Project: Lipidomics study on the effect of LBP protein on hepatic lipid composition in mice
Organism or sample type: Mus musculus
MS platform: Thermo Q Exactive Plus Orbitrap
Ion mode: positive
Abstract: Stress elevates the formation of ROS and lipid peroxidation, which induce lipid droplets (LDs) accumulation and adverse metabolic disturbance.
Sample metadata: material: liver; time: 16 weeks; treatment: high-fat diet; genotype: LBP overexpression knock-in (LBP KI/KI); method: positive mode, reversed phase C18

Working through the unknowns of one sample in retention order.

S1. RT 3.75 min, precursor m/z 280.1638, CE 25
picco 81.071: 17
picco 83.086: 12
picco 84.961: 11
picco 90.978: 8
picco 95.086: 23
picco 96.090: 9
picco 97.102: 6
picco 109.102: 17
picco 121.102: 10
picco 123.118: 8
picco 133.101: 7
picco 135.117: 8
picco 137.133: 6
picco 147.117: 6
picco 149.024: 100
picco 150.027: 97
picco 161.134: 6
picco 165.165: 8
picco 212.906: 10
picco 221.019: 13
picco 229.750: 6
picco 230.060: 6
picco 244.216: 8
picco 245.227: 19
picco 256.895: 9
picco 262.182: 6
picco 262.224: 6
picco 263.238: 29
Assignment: Tentatively Butyl isobutyl phthalate, CCCCOC(=O)c1ccccc1C(=O)OCC(C)C or a related isomer (C16H22O4, [M+H]+). Class: Benzene and substituted derivatives. What was isolated is the M+1 isotope of that ion. The spectrum may be mixed.

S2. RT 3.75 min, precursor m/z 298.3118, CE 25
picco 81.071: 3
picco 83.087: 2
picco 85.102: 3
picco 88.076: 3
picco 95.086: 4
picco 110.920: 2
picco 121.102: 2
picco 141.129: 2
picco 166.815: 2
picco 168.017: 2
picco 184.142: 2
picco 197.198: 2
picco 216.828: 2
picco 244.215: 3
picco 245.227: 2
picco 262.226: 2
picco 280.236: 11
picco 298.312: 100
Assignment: Ion formula C19H40NO+; adduct and structure open. This scan alone may not settle the call. The spectrum may be mixed.

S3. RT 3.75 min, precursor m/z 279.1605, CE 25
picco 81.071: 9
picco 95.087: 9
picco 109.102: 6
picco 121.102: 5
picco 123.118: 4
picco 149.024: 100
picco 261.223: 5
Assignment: Ion C16H23O4+, likely [M+H]+ of C16H22O4; structure open. The spectrum may be mixed.
Annotated peaks: 149.024 C8H5O3+; 123.118 C9H15+; 109.102 C8H13+; 95.087 C7H11+; 81.071 C6H9+
Chance of each structure for C16H22O4 [M+H]+: Dibutyl phthalate, CCCCOC(=O)c1ccccc1C(=O)OCCCC, p=30%; Diisobutyl phthalate, CC(C)COC(=O)c1ccccc1C(=O)OCC(C)C, p=6%; something else, p=64%

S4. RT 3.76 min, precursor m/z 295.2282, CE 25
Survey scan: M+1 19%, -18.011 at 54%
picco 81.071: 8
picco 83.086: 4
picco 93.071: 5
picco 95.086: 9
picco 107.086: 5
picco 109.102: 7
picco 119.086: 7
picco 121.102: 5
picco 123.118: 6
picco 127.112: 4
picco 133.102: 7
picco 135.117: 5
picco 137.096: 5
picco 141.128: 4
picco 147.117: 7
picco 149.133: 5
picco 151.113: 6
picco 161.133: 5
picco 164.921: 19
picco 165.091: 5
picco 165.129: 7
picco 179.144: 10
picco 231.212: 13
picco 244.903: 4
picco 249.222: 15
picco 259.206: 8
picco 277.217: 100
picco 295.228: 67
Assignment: Ion C18H31O3+, likely [M+H]+ of C18H30O3; structure open.

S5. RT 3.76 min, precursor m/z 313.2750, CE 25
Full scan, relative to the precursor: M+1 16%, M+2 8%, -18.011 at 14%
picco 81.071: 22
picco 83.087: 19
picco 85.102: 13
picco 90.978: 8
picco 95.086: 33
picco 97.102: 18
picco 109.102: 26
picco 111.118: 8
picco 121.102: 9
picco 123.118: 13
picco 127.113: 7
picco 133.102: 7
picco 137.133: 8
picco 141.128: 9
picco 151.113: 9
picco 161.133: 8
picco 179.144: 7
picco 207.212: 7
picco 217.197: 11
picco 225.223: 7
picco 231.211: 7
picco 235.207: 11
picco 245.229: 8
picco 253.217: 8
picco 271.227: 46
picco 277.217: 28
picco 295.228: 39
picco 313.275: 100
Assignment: Ion formula C19H37O3+; adduct and structure open. May be an in-source fragment.
Annotated peaks: 313.275 precursor; 253.217 C16H29O2+ (C3H8O lost); 245.229 C18H29+ (CH8O3 lost); 235.207 C16H27O+ (C3H10O2 lost); 225.223 C15H29O+ (C4H8O2 lost); 217.197 C16H25+ (C3H12O3 lost); 207.212 C15H27+; 161.133 C12H17+; 151.113 C10H15O+; 141.128 C9H17O+; 137.133 C10H17+; 133.102 C10H13+; 127.113 C8H15O+; 123.118 C9H15+; 111.118 C8H15+; 109.102 C8H13+; 97.102 C7H13+; 95.086 C7H11+; 85.102 C6H13+; 83.087 C6H11+; 81.071 C6H9+

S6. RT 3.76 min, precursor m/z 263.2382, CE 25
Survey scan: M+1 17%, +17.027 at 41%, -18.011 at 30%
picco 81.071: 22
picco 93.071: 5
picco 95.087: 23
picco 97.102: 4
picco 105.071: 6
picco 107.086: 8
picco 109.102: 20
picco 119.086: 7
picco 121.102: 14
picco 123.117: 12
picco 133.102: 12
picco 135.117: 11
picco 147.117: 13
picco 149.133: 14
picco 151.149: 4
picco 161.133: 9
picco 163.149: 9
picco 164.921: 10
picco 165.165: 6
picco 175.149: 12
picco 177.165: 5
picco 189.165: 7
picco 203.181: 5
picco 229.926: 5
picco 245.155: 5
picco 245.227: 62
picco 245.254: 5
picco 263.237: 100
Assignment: Fragments with one fitting formula: 165.165 C12H21+, 161.133 C12H17+, 133.102 C10H13+, 123.117 C9H15+, 119.086 C9H11+, 109.102 C8H13+, 107.086 C8H11+, 105.071 C8H9+, 97.102 C7H13+, 95.087 C7H11+, 93.071 C7H9+, 81.071 C6H9+.

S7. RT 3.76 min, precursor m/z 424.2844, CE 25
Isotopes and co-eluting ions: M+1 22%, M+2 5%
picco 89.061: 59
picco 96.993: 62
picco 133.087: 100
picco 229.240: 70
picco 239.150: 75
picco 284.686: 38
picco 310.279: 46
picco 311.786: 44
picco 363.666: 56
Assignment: Ion formula probably C22H43KNO4+. Another ion of the same compound would help confirm this.

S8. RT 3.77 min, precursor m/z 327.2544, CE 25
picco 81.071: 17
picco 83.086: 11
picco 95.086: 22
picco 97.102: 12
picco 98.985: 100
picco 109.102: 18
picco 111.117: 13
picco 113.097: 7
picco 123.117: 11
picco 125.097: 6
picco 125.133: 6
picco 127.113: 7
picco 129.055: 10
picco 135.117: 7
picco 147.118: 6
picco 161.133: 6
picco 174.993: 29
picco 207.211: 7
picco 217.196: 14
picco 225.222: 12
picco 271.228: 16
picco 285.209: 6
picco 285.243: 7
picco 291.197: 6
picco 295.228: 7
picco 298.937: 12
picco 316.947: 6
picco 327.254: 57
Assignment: Ion formula C19H35O4+; adduct and structure open. This scan alone may not settle the call. The spectrum may be mixed.

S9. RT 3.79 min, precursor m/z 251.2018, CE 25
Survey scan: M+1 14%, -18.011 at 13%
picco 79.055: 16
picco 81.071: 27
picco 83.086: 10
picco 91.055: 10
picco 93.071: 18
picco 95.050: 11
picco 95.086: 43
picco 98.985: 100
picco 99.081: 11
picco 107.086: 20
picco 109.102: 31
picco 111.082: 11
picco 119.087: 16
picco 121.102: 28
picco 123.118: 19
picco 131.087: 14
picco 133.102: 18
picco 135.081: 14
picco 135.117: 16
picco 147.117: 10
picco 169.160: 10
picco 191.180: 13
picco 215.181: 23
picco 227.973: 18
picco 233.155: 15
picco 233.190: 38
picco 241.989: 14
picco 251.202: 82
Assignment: Ion formula C16H27O2+; adduct and structure open.
Annotated peaks: 251.202 precursor; 215.181 C16H23+ (2 H2O lost); 169.160 C11H21O+ (C5H6O lost); 147.117 C11H15+; 135.081 C9H11O+; 133.102 C10H13+; 131.087 C10H11+; 123.118 C9H15+; 119.087 C9H11+; 111.082 C7H11O+; 109.102 C8H13+; 107.086 C8H11+; 99.081 C6H11O+; 95.086 C7H11+; 95.050 C6H7O+; 93.071 C7H9+; 91.055 C7H7+; 83.086 C6H11+; 81.071 C6H9+; 79.055 C6H7+

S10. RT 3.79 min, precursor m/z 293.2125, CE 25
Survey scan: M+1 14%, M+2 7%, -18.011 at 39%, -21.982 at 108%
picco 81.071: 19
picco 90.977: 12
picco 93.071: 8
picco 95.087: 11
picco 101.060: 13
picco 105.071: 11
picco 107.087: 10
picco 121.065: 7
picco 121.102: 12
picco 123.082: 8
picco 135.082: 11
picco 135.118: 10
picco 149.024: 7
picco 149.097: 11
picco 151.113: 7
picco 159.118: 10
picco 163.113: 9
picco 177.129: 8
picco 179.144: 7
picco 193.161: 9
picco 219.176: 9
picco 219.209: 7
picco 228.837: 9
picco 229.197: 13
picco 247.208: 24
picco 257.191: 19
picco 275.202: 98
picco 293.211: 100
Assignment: Neutral losses: 2 H2O to 257.191, CH2O2 to 247.208, CH2O2 + H2O to 229.197. Fragments with one fitting formula: 163.113 C11H15O+, 159.118 C12H15+, 151.113 C10H15O+, 135.118 C10H15+, 135.082 C9H11O+, 123.082 C8H11O+, 107.087 C8H11+, 105.071 C8H9+, 101.060 C5H9O2+, 95.087 C7H11+, 93.071 C7H9+, 81.071 C6H9+.

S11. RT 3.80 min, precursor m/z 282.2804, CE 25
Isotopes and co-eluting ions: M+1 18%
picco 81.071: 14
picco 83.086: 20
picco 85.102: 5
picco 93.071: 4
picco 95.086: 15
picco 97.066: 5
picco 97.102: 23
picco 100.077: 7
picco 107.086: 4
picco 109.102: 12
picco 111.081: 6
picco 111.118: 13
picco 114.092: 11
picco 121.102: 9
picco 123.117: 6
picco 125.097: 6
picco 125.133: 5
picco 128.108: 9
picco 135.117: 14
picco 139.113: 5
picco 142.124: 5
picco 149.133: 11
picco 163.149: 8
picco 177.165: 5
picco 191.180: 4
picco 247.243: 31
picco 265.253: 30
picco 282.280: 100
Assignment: Ion formula C18H36NO+; adduct and structure open.
Annotated peaks: 282.280 precursor; 149.133 C11H17+; 142.124 C8H16NO+; 139.113 C9H15O+; 135.117 C10H15+; 128.108 C7H14NO+; 125.133 C9H17+; 125.097 C8H13O+; 123.117 C9H15+; 114.092 C6H12NO+; 111.118 C8H15+; 111.081 C7H11O+; 109.102 C8H13+; 107.086 C8H11+; 100.077 C5H10NO+; 97.102 C7H13+; 97.066 C6H9O+; 95.086 C7H11+; 93.071 C7H9+; 85.102 C6H13+; 83.086 C6H11+; 81.071 C6H9+

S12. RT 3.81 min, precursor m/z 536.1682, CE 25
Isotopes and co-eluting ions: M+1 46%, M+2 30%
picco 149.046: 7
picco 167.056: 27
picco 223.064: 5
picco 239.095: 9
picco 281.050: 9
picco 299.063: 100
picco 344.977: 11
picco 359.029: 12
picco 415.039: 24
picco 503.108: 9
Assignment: Likely siloxane background ion.

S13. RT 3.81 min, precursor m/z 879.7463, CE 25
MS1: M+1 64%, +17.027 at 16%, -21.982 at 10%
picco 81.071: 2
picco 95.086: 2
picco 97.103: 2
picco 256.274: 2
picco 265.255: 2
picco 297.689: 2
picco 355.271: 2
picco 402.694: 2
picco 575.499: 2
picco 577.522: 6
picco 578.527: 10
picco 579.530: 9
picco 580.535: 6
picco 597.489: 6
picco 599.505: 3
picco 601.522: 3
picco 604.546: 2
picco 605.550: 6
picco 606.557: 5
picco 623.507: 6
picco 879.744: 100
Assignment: Ion formula C55H100NaO6+; adduct and structure open. This scan alone may not settle the call.

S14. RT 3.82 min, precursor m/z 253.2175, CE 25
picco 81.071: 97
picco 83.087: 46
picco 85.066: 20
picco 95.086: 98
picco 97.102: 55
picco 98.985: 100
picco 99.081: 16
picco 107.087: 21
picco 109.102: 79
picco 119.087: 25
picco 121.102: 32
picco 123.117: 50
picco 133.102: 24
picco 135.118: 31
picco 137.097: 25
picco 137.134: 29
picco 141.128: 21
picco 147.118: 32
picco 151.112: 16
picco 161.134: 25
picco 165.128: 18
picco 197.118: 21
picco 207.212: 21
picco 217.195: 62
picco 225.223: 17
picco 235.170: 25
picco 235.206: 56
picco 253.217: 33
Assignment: Ion formula C16H29O2+; adduct and structure open. The spectrum may be mixed.
Annotated peaks: 253.217 precursor; 225.223 C15H29O+ (CO lost); 207.212 C15H27+ (CH2O2 lost); 165.128 C11H17O+ (C5H12O lost); 141.128 C9H17O+; 137.134 C10H17+; 137.097 C9H13O+; 135.118 C10H15+; 133.102 C10H13+; 123.117 C9H15+; 119.087 C9H11+; 109.102 C8H13+; 107.087 C8H11+; 99.081 C6H11O+; 97.102 C7H13+; 95.086 C7H11+; 85.066 C5H9O+; 83.087 C6H11+; 81.071 C6H9+

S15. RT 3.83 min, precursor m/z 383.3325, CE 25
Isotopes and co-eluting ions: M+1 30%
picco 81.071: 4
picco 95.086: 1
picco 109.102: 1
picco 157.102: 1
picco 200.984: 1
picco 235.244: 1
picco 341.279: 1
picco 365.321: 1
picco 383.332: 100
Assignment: Ion C27H43O+, likely [M+H]+ of C27H42O; structure open.
Annotated peaks: 383.332 precursor; 235.244 C17H31+; 157.102 C12H13+; 109.102 C8H13+; 95.086 C7H11+; 81.071 C6H9+
Chance of each structure: 3,5-cholestadien-7-one, CC(C)CCCC(C)C1CCC2C3C(=O)C=C4C=CCCC4(C)C3CCC12C as [M+H]+, p=51%; CC(C)CCCC(C)C1CCC2C3=CC=C4CC(=O)CCC4(C)C3CCC21C as [M+H]+, p=13%; 7-Oxocholesterol, CC(C)CCCC(C)C1CCC2C3C(=O)C=C4CC(O)CCC4(C)C3CCC12C as [M+H-H2O]+, p=4%; CC(C)CCCC(C)C1CCC2C3C(C=O)=C4C=CCCC4(C)C3CCC12C as [M+H]+, p=4%; something else, p=28%

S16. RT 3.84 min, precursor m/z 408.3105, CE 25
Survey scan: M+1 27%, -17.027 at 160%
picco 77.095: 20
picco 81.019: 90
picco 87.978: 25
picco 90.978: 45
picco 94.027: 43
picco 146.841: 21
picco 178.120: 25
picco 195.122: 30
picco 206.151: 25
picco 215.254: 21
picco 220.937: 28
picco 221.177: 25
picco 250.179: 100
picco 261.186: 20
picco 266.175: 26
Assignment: Ion formula probably C22H43NNaO4+. Another ion of the same compound would help confirm this.
Annotated peaks: 266.175 C13H25NNaO3+; 250.179 C13H25NNaO2+; 221.177 C11H25O4+; 94.027 C3H5NNaO+; 81.019 CH5O4+

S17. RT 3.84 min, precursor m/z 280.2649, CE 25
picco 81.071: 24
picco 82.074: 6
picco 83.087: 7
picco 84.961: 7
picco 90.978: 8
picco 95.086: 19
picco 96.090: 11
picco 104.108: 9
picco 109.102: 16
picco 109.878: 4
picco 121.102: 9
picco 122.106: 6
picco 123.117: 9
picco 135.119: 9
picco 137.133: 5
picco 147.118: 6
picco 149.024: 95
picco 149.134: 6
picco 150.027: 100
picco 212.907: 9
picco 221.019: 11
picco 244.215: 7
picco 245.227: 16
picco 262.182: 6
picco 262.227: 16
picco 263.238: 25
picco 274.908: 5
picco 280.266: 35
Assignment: Ion formula probably C18H34NO+. The spectrum may be mixed.

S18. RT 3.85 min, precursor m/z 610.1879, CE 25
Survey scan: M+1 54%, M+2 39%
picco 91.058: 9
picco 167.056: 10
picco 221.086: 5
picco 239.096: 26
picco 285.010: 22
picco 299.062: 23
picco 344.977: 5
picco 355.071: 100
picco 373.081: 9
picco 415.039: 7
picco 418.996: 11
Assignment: Likely siloxane background ion.

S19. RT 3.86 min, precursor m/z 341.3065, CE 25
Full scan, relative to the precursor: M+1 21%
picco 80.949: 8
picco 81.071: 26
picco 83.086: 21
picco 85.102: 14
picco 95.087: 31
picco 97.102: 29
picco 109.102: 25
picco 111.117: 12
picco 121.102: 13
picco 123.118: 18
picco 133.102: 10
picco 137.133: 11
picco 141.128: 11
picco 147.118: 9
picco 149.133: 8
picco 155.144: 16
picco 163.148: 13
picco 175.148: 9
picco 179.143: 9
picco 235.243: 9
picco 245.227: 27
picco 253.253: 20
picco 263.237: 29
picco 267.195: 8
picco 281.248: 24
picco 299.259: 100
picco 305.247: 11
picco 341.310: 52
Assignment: Fragments with one fitting formula: 133.102 C10H13+, 123.118 C9H15+, 111.117 C8H15+, 109.102 C8H13+, 97.102 C7H13+, 95.087 C7H11+, 85.102 C6H13+, 83.086 C6H11+, 81.071 C6H9+.
